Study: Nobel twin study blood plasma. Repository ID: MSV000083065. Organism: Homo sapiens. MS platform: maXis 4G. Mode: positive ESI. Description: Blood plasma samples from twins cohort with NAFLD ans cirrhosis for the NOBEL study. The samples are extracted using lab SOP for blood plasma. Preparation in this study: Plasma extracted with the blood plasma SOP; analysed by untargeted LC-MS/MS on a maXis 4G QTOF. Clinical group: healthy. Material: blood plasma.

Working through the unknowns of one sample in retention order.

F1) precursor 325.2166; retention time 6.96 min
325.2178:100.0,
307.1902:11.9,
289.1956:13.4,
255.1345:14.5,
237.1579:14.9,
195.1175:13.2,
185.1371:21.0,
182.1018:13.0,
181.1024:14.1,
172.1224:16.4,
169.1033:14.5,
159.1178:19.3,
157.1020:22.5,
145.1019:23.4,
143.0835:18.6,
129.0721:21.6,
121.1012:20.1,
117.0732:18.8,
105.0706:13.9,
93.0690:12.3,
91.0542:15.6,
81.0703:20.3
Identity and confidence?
Composition C22H29O2+; not identified further.

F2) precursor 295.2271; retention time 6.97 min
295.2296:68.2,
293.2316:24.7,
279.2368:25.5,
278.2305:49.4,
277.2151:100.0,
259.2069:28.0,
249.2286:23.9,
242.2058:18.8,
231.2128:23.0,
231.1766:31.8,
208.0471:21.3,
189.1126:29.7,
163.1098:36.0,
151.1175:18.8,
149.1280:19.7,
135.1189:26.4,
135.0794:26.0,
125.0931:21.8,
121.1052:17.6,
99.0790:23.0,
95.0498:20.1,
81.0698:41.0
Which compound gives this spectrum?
Precursor loses 2 H2O to 259.2069. By mass alone: 81.0698 C6H9+. No formula scored well. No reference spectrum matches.

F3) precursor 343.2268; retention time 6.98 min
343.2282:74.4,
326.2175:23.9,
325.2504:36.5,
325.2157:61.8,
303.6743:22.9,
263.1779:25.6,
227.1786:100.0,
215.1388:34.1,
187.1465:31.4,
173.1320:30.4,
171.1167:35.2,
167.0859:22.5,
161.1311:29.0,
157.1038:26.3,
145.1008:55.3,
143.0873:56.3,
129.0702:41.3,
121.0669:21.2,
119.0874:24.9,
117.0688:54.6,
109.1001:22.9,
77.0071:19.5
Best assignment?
Composition C22H31O3+; not identified further.

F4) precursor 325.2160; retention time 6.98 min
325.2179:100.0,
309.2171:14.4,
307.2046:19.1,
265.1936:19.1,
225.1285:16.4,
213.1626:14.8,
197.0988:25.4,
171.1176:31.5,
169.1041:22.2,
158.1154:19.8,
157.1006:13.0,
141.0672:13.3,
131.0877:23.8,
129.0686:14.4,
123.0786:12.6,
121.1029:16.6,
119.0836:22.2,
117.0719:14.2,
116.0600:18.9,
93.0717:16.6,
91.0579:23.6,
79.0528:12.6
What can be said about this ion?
Ion formula probably C22H29O2+.

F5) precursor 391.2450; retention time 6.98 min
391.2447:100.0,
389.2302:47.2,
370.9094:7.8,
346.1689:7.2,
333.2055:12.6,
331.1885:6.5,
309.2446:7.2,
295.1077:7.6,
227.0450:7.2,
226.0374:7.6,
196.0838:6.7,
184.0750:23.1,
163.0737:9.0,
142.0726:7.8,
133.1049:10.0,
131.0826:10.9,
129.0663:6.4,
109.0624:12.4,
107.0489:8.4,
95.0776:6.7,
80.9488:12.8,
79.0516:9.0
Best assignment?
By mass alone: 129.0663 C5H9N2O2+, 107.0489 C7H7O+. No formula scored well. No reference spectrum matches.

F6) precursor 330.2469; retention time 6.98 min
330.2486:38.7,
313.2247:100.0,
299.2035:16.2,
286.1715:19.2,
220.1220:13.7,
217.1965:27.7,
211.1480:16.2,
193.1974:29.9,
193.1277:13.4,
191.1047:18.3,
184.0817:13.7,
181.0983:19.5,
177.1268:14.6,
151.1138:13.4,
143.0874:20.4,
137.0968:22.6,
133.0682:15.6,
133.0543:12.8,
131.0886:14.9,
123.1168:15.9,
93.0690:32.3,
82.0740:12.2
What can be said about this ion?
Ion formula probably C18H36NO2S+. A better scan would help confirm this.

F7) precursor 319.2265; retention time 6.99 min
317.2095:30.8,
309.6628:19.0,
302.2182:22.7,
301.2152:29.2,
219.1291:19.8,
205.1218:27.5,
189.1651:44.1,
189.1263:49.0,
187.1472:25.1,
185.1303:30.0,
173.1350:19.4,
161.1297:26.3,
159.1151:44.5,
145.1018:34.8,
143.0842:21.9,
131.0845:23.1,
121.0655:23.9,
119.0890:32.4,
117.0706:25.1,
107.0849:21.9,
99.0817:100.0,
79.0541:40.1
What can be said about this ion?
Precursor loses H2O to 301.2152. By mass alone: 145.1018 C11H13+, 79.0541 C6H7+. No formula scored well. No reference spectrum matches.

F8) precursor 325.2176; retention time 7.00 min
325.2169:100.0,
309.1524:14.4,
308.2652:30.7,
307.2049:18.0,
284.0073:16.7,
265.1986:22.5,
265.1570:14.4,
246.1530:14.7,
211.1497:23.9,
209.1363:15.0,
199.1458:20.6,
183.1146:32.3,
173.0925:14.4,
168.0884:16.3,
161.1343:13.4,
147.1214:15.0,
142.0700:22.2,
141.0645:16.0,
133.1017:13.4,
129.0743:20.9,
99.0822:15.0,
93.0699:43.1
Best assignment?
Ion formula probably C22H29O2+. A better scan would help confirm this. Much of the strong signal is not assigned to this ion.

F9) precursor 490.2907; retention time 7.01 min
490.2932:100.0 C22H46NNaO7P+ precursor,
488.2768:4.2,
487.7864:11.1,
487.2815:16.2,
474.3029:2.5,
457.7450:2.6,
451.3003:2.4,
450.3121:3.5,
433.2237:2.8,
432.2197:14.3,
431.2179:68.1 C19H37NaO7P+ (C3H9N lost),
387.1896:3.0,
286.2579:2.9,
285.2440:11.3,
185.0761:3.0,
184.0741:25.4,
162.9453:4.3,
146.9814:14.9 C2H5NaO4P+,
124.9990:6.5,
105.1108:6.1,
104.1066:67.9 C5H14NO+,
86.0967:7.3 C5H12N+
Best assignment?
A weak lead: LPC 14:0, C22H46NO7P, [M+Na]+.

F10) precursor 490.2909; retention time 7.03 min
490.2906:100.0,
488.2839:4.8,
487.7805:10.7,
487.2813:21.9,
458.7491:3.5,
457.7435:5.5,
451.2957:3.3,
450.2971:3.2,
433.2218:4.4,
432.2182:13.4,
431.2176:64.6 C19H37NaO7P+ (C3H9N lost),
286.2443:3.3,
285.2411:14.1,
240.0991:3.3,
184.0733:23.0,
162.9466:5.3,
146.9810:15.1 C2H5NaO4P+,
125.0033:3.0,
118.9215:3.0,
105.1108:9.0,
104.1073:81.4 C5H14NO+,
86.0963:9.0 C5H12N+
Best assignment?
A weak lead: LPC 14:0, C22H46NO7P, [M+Na]+.

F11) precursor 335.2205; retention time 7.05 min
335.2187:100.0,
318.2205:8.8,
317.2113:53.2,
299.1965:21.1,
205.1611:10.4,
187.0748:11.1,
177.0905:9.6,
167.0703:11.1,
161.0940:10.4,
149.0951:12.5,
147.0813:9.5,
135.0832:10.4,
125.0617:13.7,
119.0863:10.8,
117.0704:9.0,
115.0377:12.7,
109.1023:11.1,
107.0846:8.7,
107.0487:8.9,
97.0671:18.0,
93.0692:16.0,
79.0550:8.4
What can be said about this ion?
By mass alone: 117.0704 C9H9+. No formula scored well. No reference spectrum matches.

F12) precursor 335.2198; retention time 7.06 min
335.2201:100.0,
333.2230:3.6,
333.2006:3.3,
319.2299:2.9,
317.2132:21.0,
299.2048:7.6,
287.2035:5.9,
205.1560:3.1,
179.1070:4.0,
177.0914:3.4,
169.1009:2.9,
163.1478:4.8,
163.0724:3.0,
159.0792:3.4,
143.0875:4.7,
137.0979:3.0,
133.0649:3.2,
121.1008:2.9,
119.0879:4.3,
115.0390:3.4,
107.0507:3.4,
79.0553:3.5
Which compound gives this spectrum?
Ion formula probably C18H32NaO4+. A better scan would help confirm this.

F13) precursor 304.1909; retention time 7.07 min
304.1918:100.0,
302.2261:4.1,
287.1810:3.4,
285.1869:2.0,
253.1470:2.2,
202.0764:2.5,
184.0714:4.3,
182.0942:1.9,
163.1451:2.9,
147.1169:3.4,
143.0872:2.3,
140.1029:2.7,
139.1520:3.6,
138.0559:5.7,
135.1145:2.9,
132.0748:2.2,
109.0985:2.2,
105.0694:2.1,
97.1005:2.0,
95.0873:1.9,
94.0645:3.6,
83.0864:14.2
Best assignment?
By mass alone: 147.1169 C11H15+, 105.0694 C8H9+. No formula scored well. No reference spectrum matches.

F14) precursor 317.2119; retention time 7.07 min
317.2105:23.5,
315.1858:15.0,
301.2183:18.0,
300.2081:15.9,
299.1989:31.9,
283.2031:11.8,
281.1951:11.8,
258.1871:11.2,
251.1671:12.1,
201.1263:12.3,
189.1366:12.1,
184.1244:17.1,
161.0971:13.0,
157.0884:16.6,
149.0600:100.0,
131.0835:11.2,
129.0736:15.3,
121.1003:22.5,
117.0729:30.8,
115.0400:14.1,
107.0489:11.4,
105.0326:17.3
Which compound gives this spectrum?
Ion formula probably C20H29O3+.

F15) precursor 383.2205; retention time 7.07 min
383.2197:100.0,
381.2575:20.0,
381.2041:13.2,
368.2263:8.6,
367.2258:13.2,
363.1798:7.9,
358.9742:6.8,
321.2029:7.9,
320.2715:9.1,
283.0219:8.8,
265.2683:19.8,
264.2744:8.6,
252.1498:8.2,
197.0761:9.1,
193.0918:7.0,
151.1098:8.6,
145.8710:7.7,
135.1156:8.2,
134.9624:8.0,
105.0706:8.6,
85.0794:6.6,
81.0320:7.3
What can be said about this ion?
Ion formula probably C22H32NaO4+. A better scan would help confirm this.
